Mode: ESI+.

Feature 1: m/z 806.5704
107.084 : 4 / 121.067 : 5 / 125.000 : 7 C2H6O4P+ / 146.981 : 7 / 161.091 : 4 /
175.099 : 8 / 183.101 : 5 C10H15O3+ / 184.073 : 100 / 186.080 : 5 / 187.103 : 5 /
214.965 : 4 / 233.184 : 4 / 277.229 : 7 / 279.218 : 4 C14H31O5+ / 299.106 : 4 C21H15O2+ /
313.166 : 6 / 338.299 : 5 / 443.239 : 5 / 503.037 : 5 / 621.352 : 5 C34H54O8P+ /
802.690 : 4 / 806.572 : 14 precursor
Probably PC 38:6, C46H80NO8P, as [M+H]+. (p = 0.78). Retention 8.7 min.

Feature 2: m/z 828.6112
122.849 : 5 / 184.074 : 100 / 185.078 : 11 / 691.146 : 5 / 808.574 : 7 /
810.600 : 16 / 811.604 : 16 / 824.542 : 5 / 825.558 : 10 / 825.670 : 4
Ion formula probably C46H87NO9P+. Retention 8.7 min.

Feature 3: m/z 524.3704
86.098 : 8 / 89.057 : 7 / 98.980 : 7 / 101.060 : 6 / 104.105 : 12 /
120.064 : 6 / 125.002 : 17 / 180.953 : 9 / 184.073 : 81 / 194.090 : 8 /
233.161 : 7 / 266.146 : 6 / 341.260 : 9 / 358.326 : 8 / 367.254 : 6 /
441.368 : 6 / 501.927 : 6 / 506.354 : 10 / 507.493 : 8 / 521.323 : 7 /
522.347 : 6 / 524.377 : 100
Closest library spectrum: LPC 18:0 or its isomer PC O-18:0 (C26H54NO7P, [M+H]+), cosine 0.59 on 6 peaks; too weak to name it. Retention 8.8 min.

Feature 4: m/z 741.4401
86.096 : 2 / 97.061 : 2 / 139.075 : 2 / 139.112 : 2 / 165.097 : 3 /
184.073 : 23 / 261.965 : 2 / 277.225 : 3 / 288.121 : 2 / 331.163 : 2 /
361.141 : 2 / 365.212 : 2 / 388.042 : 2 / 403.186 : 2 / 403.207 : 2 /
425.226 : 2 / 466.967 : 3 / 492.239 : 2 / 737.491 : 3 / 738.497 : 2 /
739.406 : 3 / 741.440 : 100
Not annotated. Retention 8.8 min.

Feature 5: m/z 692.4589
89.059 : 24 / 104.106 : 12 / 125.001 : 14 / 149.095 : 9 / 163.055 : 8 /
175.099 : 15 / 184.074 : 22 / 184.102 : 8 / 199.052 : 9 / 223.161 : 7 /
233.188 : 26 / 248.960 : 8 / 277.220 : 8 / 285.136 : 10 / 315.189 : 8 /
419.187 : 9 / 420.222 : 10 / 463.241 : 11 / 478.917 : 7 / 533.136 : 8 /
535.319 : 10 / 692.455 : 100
No confident match or formula. Retention 8.8 min.

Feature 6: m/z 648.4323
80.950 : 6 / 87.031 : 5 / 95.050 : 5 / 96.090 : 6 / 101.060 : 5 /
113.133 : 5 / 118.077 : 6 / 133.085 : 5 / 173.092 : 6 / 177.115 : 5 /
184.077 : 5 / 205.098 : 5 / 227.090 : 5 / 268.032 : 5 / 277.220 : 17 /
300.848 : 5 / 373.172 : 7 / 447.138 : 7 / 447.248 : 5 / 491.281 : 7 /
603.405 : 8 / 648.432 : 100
Not annotated. Retention 8.8 min.

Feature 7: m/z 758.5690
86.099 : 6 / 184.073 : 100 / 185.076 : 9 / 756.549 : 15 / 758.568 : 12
Likely formula C42H80NO8P ([M+H]+, ion C42H81NO8P+). (p = 0.89). Retention 8.9 min.

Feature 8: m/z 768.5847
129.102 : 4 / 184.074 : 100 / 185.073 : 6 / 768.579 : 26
Ion formula probably C44H81NO7P+. What was isolated is the M+2 isotope of that ion. (p = 0.54). Retention 9.0 min.

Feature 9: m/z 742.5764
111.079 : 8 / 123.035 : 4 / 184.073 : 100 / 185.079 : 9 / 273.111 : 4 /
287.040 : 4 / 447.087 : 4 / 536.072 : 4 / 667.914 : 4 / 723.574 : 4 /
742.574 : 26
Likely formula C42H80NO7P ([M+H]+, ion C42H81NO7P+). (p = 0.98). Retention 9.0 min.

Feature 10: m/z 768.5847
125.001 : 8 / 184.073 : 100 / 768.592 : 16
Ion formula probably C44H81NO7P+. What was isolated is the M+2 isotope of that ion. (p = 0.61). Retention 9.1 min.

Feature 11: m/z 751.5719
82.072 : 5 / 86.094 : 5 / 124.999 : 30 C2H6O4P+ / 146.986 : 5 / 149.095 : 5 /
157.016 : 4 / 178.095 : 4 / 184.072 : 100 / 185.078 : 5 / 195.088 : 6 /
214.852 : 4 / 382.931 : 4 / 447.313 : 5 / 460.844 : 4 / 568.507 : 13 C38H66NO2+ /
569.523 : 7 / 574.353 : 5 / 596.142 : 6 / 658.758 : 4 / 665.806 : 5 /
693.504 : 5 / 751.580 : 15 precursor
Ion formula probably C43H80N2O6P+. (p = 0.57). Retention 9.2 min.

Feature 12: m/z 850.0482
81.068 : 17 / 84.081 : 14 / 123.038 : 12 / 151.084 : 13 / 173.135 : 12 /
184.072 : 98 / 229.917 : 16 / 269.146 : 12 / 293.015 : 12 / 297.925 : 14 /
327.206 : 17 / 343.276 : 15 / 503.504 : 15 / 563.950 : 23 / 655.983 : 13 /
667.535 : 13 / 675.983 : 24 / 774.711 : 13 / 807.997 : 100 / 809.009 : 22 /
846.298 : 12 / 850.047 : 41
No annotation. Retention 9.2 min.

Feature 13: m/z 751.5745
146.982 : 8 / 184.073 : 100 / 185.076 : 10 / 264.265 : 5 / 299.177 : 4 /
324.806 : 5 / 354.805 : 5 / 385.285 : 4 / 421.262 : 5 C23H38N2O3P+ / 432.715 : 5 /
483.842 : 4 / 511.914 : 4 / 568.503 : 15 / 570.444 : 4 / 571.039 : 4 /
636.611 : 4 / 640.704 : 4 / 674.659 : 5 / 710.003 : 5
Probably SM 38:5;O2, C43H79N2O6P, as [M+H]+. (p = 0.74). Retention 9.2 min.

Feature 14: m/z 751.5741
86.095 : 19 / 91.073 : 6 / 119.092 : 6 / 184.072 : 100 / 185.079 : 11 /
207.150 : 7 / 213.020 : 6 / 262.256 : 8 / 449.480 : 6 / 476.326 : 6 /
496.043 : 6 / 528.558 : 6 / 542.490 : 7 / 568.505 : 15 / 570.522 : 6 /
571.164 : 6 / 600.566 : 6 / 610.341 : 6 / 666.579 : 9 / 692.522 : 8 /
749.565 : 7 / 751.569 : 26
Ion formula probably C43H80N2O6P+. Retention 9.2 min.

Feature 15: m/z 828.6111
86.097 : 12 C5H12N+ / 124.997 : 6 / 184.073 : 100 / 185.078 : 5 / 808.584 : 4 /
809.592 : 5 / 810.595 : 15 / 811.613 : 9 / 828.614 : 7 precursor
Ion formula probably C46H87NO9P+. Another ion of the same compound would help confirm this. (p = 0.69). Retention 9.2 min.

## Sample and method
Species: Homo sapiens
Acquired on: maXis 4G
Preparation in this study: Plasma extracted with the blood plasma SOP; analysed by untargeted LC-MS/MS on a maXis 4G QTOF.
Material: blood plasma
Clinical group: healthy
Title: Nobel twin study blood plasma
Tags: blood, serum, twins, NAFLD, Cirrhosis
Accession: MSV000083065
